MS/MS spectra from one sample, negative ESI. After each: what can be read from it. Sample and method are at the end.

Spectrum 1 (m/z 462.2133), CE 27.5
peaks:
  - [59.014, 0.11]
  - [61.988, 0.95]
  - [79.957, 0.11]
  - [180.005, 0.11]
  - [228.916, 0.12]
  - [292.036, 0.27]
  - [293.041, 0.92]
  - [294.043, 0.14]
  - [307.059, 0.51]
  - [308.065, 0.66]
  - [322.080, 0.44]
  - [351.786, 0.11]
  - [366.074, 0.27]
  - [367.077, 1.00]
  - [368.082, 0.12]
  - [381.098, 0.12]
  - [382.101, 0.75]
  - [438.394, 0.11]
Ion formula probably C24H32NO8-. Some main peaks are unassigned, so the spectrum may be mixed.

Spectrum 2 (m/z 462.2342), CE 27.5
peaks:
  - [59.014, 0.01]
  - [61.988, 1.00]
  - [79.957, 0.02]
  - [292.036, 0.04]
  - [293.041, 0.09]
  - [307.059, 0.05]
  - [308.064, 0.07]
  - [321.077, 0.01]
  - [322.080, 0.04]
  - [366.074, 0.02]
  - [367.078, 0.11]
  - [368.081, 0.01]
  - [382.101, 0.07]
Ion formula probably C21H36NO10-.

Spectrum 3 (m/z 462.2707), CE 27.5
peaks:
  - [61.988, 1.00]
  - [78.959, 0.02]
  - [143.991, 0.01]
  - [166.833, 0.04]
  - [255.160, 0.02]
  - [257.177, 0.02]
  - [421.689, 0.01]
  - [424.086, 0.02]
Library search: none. Ranked ion formulas (unconfirmed): C22H40NO9- 0.80.

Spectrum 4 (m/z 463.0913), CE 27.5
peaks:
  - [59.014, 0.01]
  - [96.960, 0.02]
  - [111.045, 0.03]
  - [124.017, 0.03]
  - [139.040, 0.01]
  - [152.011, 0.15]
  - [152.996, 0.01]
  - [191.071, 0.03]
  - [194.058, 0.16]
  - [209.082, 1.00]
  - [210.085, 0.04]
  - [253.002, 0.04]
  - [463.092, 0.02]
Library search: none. Ranked ion formulas (unconfirmed): C18H23O12S- 0.63. Top candidate: [M-H]- of C18H24O12S. If C18H23O12S-: fragments: 253.002 C7H9O8S-, 209.082 C11H13O4-.

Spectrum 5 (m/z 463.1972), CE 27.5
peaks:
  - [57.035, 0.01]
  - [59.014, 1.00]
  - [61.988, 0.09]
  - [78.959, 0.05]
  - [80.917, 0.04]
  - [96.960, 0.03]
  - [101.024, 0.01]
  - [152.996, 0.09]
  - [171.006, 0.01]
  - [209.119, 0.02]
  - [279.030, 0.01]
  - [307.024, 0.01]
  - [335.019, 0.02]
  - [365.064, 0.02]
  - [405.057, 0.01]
Ion formula probably C24H31O9-.
Peak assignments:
  m/z 59.014 C2H3O2-
Structure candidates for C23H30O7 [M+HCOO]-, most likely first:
  CC(=O)OCC(=O)C1(O)C(O)CC2C3CCC4=CC(=O)C=CC4(C)C3C(O)CC21C (0.13)
  something else (0.87)

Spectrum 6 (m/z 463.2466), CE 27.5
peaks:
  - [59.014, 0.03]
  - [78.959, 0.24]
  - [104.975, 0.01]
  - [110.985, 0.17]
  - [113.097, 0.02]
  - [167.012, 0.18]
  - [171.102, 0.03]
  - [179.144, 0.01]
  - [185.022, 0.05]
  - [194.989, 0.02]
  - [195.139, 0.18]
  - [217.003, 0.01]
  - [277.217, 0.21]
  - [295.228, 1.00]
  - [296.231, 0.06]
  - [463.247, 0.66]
C22H40O8P-; most likely C22H41O8P as [M-H]-. No structure assigned. Likely class: Glycerophospholipids.
Peak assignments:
  m/z 78.959 O3P-
  m/z 110.985 CH4O4P-
  m/z 167.012 C4H8O5P-
  m/z 185.022 C4H10O6P-
  m/z 195.139 C12H19O2-
  m/z 277.217 C18H29O2-
  m/z 295.228 C18H31O3-
  m/z 463.247 C22H40O8P- precursor
Structure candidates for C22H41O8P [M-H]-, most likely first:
  CCCCCC1OC1CC=CCCCCCCCC(=O)OCC(O)COP(=O)(O)OC (in silico) (0.17)
  CCCCCC(O)C=CC=CCCCCCCCC(=O)OC(CO)COP(=O)(O)OC (in silico) (0.03)
  something else (0.80)

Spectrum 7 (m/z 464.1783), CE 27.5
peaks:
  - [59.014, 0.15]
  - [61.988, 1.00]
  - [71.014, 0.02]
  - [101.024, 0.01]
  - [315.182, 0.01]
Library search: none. Ranked ion formulas (unconfirmed): C19H30NO12- 0.56. By mass alone: 59.014 C2H3O2-.

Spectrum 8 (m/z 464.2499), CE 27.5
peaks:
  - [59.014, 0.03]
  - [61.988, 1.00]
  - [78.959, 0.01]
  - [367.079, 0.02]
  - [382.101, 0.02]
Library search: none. Ranked ion formulas (unconfirmed): C21H38NO10- 0.81.

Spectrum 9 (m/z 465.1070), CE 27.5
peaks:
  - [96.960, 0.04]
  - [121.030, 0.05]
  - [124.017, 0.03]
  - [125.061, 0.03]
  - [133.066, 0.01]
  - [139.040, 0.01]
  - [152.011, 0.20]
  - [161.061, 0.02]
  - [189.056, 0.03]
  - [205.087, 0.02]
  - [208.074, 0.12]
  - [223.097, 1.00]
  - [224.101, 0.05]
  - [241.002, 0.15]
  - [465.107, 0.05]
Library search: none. Ranked ion formulas (unconfirmed): C18H25O12S- 0.86. Top candidate: [M-H]- of C18H26O12S. If C18H25O12S-: fragment formulas: 241.002 C6H9O8S-, 223.097 C12H15O4-, 121.030 C7H5O2-.

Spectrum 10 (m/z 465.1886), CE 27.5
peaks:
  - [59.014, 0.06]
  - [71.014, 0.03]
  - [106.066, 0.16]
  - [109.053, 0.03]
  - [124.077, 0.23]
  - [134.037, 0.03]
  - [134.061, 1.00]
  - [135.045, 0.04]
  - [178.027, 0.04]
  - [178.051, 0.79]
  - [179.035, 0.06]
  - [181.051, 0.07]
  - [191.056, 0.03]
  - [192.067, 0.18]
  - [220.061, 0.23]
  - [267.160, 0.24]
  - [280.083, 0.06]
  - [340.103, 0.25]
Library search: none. Ranked ion formulas (unconfirmed): C22H29N2O9- 0.25. By mass alone: 124.077 C7H10NO-, 106.066 C7H8N-, 59.014 C2H3O2-.

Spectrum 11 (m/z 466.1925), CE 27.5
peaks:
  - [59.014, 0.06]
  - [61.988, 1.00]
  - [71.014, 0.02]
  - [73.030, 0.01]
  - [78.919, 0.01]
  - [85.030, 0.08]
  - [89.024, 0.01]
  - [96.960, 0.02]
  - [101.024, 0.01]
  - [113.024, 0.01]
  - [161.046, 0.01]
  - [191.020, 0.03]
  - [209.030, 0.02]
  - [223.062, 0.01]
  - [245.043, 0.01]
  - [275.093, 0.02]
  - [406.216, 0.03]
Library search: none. Formula: undetermined. By mass alone: 85.030 C4H5O2-, 59.014 C2H3O2-.

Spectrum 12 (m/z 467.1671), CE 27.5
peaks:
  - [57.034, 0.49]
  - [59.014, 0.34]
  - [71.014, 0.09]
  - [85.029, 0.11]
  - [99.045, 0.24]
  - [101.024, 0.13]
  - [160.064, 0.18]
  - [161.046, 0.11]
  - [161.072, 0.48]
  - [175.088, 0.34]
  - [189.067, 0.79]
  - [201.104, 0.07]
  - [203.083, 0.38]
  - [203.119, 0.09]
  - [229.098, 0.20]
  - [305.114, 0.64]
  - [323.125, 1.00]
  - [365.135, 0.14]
Ion formula probably C21H27N2O10-.
Peak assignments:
  m/z 57.034 C3H5O-
  m/z 59.014 C2H3O2-
  m/z 71.014 C3H3O2-
  m/z 85.029 C4H5O2-
  m/z 99.045 C5H7O2-
  m/z 101.024 C4H5O3-
  m/z 160.064 C9H8N2O-•
  m/z 161.046 C6H9O5-
  m/z 161.072 C9H9N2O-
  m/z 175.088 C10H11N2O-
  m/z 189.067 C10H9N2O2-
  m/z 201.104 C12H13N2O-
  m/z 203.083 C11H11N2O2-
  m/z 203.119 C12H15N2O-
  m/z 229.098 C13H13N2O2-
  m/z 305.114 C15H17N2O5-
  m/z 323.125 C15H19N2O6-
  m/z 365.135 C17H21N2O7-

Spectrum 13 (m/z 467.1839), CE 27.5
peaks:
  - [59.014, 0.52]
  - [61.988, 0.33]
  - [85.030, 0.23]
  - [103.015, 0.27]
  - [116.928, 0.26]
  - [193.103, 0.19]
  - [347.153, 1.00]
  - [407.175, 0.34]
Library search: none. Ranked ion formulas (unconfirmed): C22H28FN2O8- 0.09. By mass alone: 85.030 C4H5O2-, 59.014 C2H3O2-.

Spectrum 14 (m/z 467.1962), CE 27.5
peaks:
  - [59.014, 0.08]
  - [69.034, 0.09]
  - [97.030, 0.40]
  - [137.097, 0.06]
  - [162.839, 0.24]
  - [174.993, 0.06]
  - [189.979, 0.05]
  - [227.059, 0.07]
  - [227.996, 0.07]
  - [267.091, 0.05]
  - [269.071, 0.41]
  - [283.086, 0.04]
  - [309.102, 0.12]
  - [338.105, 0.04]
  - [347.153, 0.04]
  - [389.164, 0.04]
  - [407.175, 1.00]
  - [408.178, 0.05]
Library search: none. Formula: undetermined. Mass differences fit C2H4O2 to 407.175. By mass alone: 137.097 C9H13O-, 97.030 C5H5O2-, 69.034 C4H5O-, 59.014 C2H3O2-.

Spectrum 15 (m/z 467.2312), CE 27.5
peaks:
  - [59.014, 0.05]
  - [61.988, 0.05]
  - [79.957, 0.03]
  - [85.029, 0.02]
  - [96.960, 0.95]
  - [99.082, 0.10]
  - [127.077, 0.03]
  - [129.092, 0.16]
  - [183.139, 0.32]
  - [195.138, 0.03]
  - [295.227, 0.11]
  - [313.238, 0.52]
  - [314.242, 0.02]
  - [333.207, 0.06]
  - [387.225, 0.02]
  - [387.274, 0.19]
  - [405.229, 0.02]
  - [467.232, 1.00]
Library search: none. Ranked ion formulas (unconfirmed): C21H39O9S- 0.15. By mass alone: 129.092 C7H13O2-, 99.082 C6H11O-.

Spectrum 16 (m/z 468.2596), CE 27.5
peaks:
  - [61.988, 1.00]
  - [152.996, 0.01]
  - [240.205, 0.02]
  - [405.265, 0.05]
Ion formula probably C24H38NO8-.

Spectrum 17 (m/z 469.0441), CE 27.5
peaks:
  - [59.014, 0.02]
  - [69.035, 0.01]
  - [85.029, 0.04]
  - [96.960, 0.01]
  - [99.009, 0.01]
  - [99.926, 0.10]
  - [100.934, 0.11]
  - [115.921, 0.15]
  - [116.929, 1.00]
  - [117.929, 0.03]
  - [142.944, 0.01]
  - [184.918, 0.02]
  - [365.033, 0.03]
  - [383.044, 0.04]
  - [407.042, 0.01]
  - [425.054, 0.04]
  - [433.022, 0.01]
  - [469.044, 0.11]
Reads as inorganic or metal-containing ion.

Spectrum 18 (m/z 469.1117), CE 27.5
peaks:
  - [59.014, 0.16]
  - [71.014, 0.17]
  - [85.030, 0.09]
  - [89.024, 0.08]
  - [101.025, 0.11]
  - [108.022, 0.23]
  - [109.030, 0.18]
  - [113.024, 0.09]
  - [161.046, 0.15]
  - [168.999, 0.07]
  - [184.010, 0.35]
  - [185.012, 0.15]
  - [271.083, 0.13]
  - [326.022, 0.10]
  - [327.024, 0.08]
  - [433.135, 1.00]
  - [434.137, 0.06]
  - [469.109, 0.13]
Ion formula probably C18H26ClO12-.
Peak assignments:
  m/z 59.014 C2H3O2-
  m/z 71.014 C3H3O2-
  m/z 85.030 C4H5O2-
  m/z 89.024 C3H5O3-
  m/z 101.025 C4H5O3-
  m/z 108.022 C6H4O2-•
  m/z 109.030 C6H5O2-
  m/z 113.024 C5H5O3-
  m/z 161.046 C6H9O5-
  m/z 168.999 C3H5O8-
  m/z 271.083 C12H15O7-
  m/z 433.135 C18H25O12- (loss of HCl)
  m/z 469.109 C18H26ClO12- precursor
Structure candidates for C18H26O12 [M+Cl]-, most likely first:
  OCC1OC(OC2C(Oc3ccc(O)cc3)OC(CO)C(O)C2O)C(O)C(O)C1O (0.17)
  OCC1OC(Oc2ccc(OC3OC(CO)C(O)C(O)C3O)cc2)C(O)C(O)C1O (in silico) (0.05)
  OCC1OC(OCC2OC(Oc3ccc(O)cc3)C(O)C(O)C2O)C(O)C(O)C1O (0.04)
  OCC1OC(OC2C(O)C(CO)OC(Oc3ccc(O)cc3)C2O)C(O)C(O)C1O (0.04)
  something else (0.70)

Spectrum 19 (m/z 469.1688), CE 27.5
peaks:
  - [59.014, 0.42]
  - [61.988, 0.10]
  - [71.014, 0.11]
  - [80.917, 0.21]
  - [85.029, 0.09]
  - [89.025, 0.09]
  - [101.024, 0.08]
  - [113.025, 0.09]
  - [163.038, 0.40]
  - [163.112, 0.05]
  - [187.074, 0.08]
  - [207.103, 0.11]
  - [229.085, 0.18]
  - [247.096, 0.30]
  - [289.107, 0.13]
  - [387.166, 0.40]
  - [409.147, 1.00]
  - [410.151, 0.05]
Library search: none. Formula: undetermined. By mass alone: 113.025 C5H5O3-, 101.024 C4H5O3-, 89.025 C3H5O3-, 85.029 C4H5O2-, 71.014 C3H3O2-, 59.014 C2H3O2-.

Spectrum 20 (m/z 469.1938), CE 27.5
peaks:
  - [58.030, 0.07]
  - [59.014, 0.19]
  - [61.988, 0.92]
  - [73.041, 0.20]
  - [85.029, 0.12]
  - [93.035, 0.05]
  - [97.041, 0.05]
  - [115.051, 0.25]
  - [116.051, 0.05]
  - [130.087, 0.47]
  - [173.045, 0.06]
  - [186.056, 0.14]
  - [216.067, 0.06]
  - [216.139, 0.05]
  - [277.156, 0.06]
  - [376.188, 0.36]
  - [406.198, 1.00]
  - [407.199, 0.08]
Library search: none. Ranked ion formulas (unconfirmed): C20H29N4O9- 0.33. By mass alone: 130.087 C6H12NO2-, 116.051 C8H6N-, 115.051 C4H7N2O2-, 97.041 C4H5N2O-, 85.029 C4H5O2-, 73.041 C2H5N2O-, 59.014 C2H3O2-, 58.030 C2H4NO-.

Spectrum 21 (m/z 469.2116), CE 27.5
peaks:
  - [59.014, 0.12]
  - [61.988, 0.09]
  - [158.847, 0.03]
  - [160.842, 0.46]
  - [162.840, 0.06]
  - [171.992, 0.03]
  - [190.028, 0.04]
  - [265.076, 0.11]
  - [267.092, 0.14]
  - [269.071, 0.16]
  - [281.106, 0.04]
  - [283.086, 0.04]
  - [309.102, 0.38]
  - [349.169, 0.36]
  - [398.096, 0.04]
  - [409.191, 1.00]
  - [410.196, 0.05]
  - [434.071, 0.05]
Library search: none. Formula: undetermined. Mass differences fit C2H4O2 to 409.191. By mass alone: 59.014 C2H3O2-.

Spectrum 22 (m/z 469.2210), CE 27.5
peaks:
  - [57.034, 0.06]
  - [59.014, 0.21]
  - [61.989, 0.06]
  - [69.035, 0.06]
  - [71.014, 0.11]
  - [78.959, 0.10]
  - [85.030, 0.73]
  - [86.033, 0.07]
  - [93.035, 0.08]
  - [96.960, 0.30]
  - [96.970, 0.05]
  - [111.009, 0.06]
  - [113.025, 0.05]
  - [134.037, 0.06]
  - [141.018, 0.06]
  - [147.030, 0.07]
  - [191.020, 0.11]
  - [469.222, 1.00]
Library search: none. Formula: undetermined. By mass alone: 147.030 C5H7O5-, 113.025 C5H5O3-, 111.009 C5H3O3-, 93.035 C6H5O-, 85.030 C4H5O2-, 71.014 C3H3O2-, 69.035 C4H5O-, 59.014 C2H3O2-, 57.034 C3H5O-.

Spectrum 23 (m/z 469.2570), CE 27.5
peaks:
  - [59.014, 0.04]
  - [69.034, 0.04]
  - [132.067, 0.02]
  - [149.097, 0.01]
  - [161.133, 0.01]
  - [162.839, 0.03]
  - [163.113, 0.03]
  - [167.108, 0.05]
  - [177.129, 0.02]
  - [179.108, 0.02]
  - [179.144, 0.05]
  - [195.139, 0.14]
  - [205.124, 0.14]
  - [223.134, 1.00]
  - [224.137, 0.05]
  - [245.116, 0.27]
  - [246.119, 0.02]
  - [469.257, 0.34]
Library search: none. Ranked ion formulas (unconfirmed): C21H42O9P- 0.81. Top candidate: [M-H]- of C21H43O9P. If C21H42O9P-: fragments: 245.116 C8H22O6P-, 223.134 C13H19O3-, 205.124 C13H17O2-, 195.139 C12H19O2-, 179.144 C12H19O-, 167.108 C10H15O2-.

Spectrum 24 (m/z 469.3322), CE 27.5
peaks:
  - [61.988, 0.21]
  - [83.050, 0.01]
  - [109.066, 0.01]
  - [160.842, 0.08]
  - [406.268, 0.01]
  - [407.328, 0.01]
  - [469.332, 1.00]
Ion formula probably C30H45O4-.

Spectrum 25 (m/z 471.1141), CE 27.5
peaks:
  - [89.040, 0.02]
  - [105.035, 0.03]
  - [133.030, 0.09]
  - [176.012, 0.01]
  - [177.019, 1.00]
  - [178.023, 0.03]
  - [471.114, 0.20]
Tentatively O=c1ccc2cc(OC3OC(COC4OCC(O)(CO)C4O)C(O)C(O)C3O)c(O)cc2o1 or a related isomer (C20H24O13, [M-H]-). Likely class: Coumarins and derivatives.
Peak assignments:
  m/z 133.030 C8H5O2-
  m/z 177.019 C9H5O4-
  m/z 471.114 C20H23O13- precursor
Structure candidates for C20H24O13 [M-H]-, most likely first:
  O=c1ccc2cc(OC3OC(COC4OCC(O)(CO)C4O)C(O)C(O)C3O)c(O)cc2o1 (0.07)
  O=c1ccc2cc(O)c(OC3OC(COC4OCC(O)(CO)C4O)C(O)C(O)C3O)cc2o1 (0.04)
  something else (0.89)

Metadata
Species named by the depositors: Rostellularia procumbens
MS platform: Q Exactive
Study: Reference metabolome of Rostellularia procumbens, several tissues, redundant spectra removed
